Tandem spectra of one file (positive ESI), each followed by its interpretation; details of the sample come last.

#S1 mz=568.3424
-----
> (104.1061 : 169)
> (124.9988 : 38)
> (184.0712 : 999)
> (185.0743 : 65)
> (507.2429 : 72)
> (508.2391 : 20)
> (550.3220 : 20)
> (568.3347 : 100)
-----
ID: Likely the lipid LPC 22:6 (C30H50NO7P, [M+H]+). RT = 6.3 min

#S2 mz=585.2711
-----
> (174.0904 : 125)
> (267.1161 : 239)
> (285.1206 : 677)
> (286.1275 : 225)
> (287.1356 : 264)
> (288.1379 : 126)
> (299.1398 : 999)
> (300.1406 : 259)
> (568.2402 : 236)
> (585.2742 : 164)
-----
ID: Mass differences fit NH3 to 568.2402. Tentative composition C33H37N4O6+. Likely class: Tetrapyrroles and derivatives. RT = 3.9 min.
Ranked candidates for C33H36N4O6 [M+H]+: C=CC1=C(C)C(=O)NC1=Cc1[nH]c(Cc2[nH]c(C=C3NC(=O)C(C)=C3C=C)c(C)c2CCC(=O)O)c(CCC(=O)O)c1C 12% | C=Cc1c(Cc2[nH]c(C=C3NC(=O)C(C)=C3CCC(=O)O)c(C)c2C=C)[nH]c(C=C2NC(=O)C(C)=C2CCC(=O)O)c1C 5% | C=Cc1c(Cc2[nH]c(C=C3NC(=O)C(CCC(=O)O)=C3C)c(C)c2C=C)[nH]c(C=C2NC(=O)C(CCC(=O)O)=C2C)c1C 5% | other 78%

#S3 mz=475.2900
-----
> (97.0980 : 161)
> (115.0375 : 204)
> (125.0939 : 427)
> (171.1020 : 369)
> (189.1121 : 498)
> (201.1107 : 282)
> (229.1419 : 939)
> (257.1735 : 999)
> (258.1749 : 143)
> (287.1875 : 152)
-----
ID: Tentative composition C24H43O9+. Another ion of the same compound would help confirm this. RT = 5.8 min

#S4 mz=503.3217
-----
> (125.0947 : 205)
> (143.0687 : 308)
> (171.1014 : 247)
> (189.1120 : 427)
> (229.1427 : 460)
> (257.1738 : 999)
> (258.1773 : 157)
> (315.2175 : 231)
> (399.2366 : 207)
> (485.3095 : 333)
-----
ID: Mass differences fit H2O to 485.3095. Tentative composition C26H47O9+. RT = 6.2 min

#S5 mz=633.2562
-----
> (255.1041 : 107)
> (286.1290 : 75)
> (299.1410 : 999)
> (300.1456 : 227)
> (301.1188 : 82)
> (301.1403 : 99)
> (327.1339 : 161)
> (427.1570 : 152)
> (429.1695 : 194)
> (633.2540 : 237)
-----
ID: Tentative composition C33H37N4O9+. RT = 5.3 min

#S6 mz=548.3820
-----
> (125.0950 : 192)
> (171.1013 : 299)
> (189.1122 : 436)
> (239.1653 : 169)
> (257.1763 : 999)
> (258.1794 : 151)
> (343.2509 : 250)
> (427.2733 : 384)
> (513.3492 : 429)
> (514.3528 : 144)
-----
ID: Tentative composition C28H54NO9+. RT = 6.6 min

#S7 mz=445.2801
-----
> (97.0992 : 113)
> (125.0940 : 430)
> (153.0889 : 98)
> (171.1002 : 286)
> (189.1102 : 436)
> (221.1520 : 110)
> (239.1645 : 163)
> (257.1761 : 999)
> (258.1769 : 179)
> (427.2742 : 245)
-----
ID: Likely formula C23H40O8 ([M+H]+, ion C23H41O8+). RT = 5.9 min.
Ranked candidates for C23H40O8 [M+H]+: CC(C)(COC(=O)CCCCCCCC(=O)O)COC(=O)CCCCCCCC(=O)O (in silico) 14% | O=C(O)CCCCCCCC(=O)OCCCCCOC(=O)CCCCCCCC(=O)O (in silico) 4% | other 82%

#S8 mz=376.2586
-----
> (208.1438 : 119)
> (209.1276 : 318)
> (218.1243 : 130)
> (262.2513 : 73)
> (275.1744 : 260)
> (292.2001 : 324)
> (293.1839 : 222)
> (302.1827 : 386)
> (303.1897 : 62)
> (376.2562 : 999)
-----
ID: Tentatively CC(C)(C)C(=O)Nc1cc(NC(=O)C(C)(C)C)cc(NC(=O)C(C)(C)C)c1 (C21H33N3O3, [M+H]+). RT = 5.5 min.
Ranked candidates for C21H33N3O3 [M+H]+: CC(C)(C)C(=O)Nc1cc(NC(=O)C(C)(C)C)cc(NC(=O)C(C)(C)C)c1 68% | other 32%

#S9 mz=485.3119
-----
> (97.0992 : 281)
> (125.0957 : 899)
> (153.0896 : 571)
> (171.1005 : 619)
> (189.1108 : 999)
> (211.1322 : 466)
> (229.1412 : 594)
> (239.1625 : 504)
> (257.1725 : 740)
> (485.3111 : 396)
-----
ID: Tentative composition C26H45O8+. RT = 6.2 min

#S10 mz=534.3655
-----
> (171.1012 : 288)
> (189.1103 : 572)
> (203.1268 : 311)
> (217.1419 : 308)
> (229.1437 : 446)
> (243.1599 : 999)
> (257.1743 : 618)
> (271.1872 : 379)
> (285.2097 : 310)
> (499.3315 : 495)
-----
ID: Tentative composition C27H52NO9+. RT = 6.5 min

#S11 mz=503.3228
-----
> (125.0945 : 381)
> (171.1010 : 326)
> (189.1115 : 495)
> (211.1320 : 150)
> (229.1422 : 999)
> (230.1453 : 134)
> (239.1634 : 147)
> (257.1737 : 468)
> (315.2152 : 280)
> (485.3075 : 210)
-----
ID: Mass differences fit H2O to 485.3075. Likely formula C26H46O9 ([M+H]+, ion C26H47O9+). RT = 6.2 min

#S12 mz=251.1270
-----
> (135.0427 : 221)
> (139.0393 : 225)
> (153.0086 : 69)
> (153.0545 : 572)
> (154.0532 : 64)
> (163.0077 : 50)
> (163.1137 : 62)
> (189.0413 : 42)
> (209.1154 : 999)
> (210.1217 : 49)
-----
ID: Mass differences fit C2H2O to 209.1154. Likely formula C14H18O4 ([M+H]+, ion C14H19O4+). RT = 5.4 min

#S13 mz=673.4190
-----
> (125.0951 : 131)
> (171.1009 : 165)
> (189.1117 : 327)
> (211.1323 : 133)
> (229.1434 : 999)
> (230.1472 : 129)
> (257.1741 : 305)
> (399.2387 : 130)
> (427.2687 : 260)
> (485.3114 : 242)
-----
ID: Tentative composition C35H61O12+. RT = 7.0 min

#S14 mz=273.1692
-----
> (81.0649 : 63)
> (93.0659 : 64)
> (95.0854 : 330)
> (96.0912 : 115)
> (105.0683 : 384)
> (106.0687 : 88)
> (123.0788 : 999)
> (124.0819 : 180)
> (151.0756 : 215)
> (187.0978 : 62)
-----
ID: Tentative composition C14H25O5+. RT = 3.6 min

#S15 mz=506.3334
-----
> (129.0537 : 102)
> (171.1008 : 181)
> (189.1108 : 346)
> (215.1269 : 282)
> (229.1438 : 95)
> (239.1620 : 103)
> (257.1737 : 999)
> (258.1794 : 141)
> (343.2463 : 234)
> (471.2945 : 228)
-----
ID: Mass differences fit H2O + NH3 to 471.2945. Likely formula C25H44O9 ([M+NH4]+, ion C25H48NO9+). RT = 6.0 min

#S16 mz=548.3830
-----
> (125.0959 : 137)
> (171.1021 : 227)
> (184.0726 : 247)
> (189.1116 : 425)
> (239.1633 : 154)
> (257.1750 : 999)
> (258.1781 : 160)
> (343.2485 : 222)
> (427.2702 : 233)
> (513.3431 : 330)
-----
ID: Mass differences fit H2O + NH3 to 513.3431. Tentative composition C28H54NO9+. A better scan would help confirm this. RT = 6.7 min

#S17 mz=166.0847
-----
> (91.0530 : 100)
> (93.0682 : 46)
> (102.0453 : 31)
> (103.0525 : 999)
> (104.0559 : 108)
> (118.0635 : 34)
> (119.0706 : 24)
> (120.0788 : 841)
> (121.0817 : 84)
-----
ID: Mass differences fit CH2O2 to 120.0788, C2H5NO2 to 91.0530. Tentatively Phenylalanine, NC(Cc1ccccc1)C(=O)O (C9H11NO2, [M+H]+). RT = 0.5 min.
Ranked candidates for C9H11NO2 [M+H]+: Phenylalanine, NC(Cc1ccccc1)C(=O)O 68% | other 32%

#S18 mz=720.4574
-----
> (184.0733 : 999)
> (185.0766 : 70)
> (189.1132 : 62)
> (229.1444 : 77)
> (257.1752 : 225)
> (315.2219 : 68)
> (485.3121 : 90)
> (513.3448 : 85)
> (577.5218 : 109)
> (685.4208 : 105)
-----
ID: Mass differences fit H2O + NH3 to 685.4208. Tentatively the lipid PC 32:7 (C40H67NO8P, [M]+). RT = 7.0 min

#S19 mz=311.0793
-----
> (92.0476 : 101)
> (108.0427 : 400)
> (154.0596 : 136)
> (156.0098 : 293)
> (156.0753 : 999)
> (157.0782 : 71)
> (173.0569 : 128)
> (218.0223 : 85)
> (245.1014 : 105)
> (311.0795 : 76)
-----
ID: [M+H]+ of C12H14N4O4S, probably Sulfadimethoxine, COc1cc(NS(=O)(=O)c2ccc(N)cc2)nc(OC)n1. Likely class: Benzene and substituted derivatives. RT = 3.8 min.
Ranked candidates for C12H14N4O4S [M+H]+: Sulfadimethoxine, COc1cc(NS(=O)(=O)c2ccc(N)cc2)nc(OC)n1 78% | sulphamoprine, COc1cc(OC)nc(NS(=O)(=O)c2ccc(N)cc2)n1 9% | Sulfadoxine, COc1ncnc(NS(=O)(=O)c2ccc(N)cc2)c1OC 5% | other 8%

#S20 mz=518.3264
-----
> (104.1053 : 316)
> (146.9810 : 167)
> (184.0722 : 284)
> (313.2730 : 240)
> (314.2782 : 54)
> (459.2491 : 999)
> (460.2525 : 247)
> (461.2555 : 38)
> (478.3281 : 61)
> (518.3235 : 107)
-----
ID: Mass differences fit C3H9N to 459.2491. Likely the lipid LPC 16:0 (C24H50NO7P, [M+Na]+). RT = 6.5 min

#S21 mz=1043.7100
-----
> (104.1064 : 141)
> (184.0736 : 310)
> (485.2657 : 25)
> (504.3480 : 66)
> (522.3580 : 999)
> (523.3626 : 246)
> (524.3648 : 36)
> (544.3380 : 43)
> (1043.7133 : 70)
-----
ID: The ion is C52H105N2O14P2+. Some main peaks are unassigned, so the spectrum may be mixed. RT = 6.8 min

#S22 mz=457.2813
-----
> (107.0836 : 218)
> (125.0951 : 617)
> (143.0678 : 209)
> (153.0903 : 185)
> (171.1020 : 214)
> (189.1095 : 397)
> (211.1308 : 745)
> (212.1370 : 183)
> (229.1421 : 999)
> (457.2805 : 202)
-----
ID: Tentative composition C24H41O8+. RT = 5.8 min

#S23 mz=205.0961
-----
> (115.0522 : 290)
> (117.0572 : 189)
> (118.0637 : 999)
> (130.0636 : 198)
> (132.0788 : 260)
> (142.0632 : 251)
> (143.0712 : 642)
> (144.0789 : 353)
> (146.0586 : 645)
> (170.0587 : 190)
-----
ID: Mass differences fit H2O + NH3 to 170.0587, C2H5NO2 to 130.0636. [M+H]+ of C11H12N2O2, probably Tryptophan, NC(Cc1c[nH]c2ccccc12)C(=O)O. RT = 0.8 min.
Ranked candidates for C11H12N2O2 [M+H]+: Tryptophan, NC(Cc1c[nH]c2ccccc12)C(=O)O 72% | other 28%

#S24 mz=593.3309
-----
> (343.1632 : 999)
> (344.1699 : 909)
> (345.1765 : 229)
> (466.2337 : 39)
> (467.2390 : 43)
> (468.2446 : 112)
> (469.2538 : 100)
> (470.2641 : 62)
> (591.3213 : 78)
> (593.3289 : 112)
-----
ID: Likely formula C33H44N4O6 ([M+H]+, ion C33H45N4O6+). Likely class: Tetrapyrroles and derivatives. RT = 4.2 min.
Ranked candidates for C33H44N4O6 [M+H]+: CCC1=C(C)C(=O)NC1CC1=NC(=Cc2[nH]c(CC3NC(=O)C(CC)C3C)c(C)c2CCC(=O)O)C(CCC(=O)O)=C1C (in silico) 12% | CCC=C(C)C(Cc1[nH]c(C=C2N=C(CC3NC(=O)C(C)=C3CC)C(C)=C2CCC(=O)O)c(CCC(=O)O)c1C)NC=O 4% | other 84%

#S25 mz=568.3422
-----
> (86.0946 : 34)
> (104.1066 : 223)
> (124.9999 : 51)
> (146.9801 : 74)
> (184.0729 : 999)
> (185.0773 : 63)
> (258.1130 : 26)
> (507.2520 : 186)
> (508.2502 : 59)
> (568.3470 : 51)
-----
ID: Likely the lipid LPC 22:6 (C30H50NO7P, [M+H]+). RT = 6.4 min

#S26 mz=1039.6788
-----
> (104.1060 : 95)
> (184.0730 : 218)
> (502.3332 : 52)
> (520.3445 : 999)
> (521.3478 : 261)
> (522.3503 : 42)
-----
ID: Tentative composition C52H101N2O14P2+. A better scan would help confirm this. Some main peaks are unassigned, so the spectrum may be mixed. RT = 6.3 min

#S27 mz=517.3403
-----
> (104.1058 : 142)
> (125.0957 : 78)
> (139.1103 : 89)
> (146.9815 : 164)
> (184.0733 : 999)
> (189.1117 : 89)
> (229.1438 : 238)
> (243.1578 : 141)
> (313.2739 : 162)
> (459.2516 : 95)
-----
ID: Likely formula C26H49N2O6P ([M+H]+, ion C26H50N2O6P+). A better scan would help confirm this. RT = 6.5 min

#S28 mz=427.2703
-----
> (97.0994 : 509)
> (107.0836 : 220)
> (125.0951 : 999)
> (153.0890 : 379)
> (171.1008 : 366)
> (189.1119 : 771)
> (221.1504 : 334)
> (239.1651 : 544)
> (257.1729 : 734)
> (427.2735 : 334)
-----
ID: Tentative composition C23H39O7+. May be an in-source fragment. RT = 5.9 min

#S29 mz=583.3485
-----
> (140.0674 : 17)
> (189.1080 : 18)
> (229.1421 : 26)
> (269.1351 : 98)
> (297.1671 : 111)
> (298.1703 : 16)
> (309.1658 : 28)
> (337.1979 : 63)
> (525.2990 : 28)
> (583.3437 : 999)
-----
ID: Tentative composition C28H53N2NaO7P+. Another ion of the same compound would help confirm this. RT = 6.4 min

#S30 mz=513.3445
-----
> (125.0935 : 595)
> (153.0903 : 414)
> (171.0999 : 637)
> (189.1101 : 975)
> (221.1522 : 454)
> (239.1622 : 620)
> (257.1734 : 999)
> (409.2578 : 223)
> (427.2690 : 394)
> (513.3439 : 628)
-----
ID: Tentative composition C28H49O8+. RT = 6.6 min

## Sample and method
Species: Homo sapiens
Instrument: maXis
Material: plasma
Project: S aureus infection biomarkers
Keywords: GNPS, Metabolomics, plasma, human
Repository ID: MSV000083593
